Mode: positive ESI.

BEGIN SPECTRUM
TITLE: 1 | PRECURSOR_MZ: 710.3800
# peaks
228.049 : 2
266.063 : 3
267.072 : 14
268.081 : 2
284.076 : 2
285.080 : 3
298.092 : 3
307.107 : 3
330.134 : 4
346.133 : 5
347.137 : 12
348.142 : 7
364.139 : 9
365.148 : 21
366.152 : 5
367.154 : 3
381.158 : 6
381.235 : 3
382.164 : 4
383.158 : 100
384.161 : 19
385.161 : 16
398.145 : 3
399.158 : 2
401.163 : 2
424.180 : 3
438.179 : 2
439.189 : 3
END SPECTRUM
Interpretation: Formula candidates: C36H56NO13+ (score 0.13, explains 100%). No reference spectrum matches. Retention 11.3 min.

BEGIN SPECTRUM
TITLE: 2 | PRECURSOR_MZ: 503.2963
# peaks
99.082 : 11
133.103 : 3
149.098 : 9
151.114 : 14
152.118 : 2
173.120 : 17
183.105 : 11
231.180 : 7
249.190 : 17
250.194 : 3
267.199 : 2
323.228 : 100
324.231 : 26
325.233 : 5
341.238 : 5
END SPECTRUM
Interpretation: Precursor loses C6H12O6 to 323.228. Formula candidates: C28H43N2O4S+ (score 0.11, explains 95%). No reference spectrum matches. Retention 13.0 min.

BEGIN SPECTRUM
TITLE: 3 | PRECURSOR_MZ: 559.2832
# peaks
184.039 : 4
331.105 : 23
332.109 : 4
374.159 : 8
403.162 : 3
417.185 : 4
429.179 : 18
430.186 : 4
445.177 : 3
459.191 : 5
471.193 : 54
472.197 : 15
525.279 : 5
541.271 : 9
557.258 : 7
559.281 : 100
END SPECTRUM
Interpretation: Precursor loses H2O to 541.271. Formula candidates: C33H39N2O6+ (score 0.49, explains 90%); C27H43O12+ (score 0.26, explains 91%); C31H40N2NaO6+ (score 0.18, explains 94%). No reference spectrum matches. Retention 11.9 min.

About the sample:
Organism or sample type: Desmonostoc sp.
Acquired on: impact
Preparation in this study: Cyanobacterial extracts fractionated by activity-guided chromatography; bioactive fractions analysed by LC-HRMS/MS (Bruker impact QTOF) and GNPS dereplication.
Strain: Cc2 (strain 142)
Fraction: BA3
Study: Fractionation of strain 142 and 5
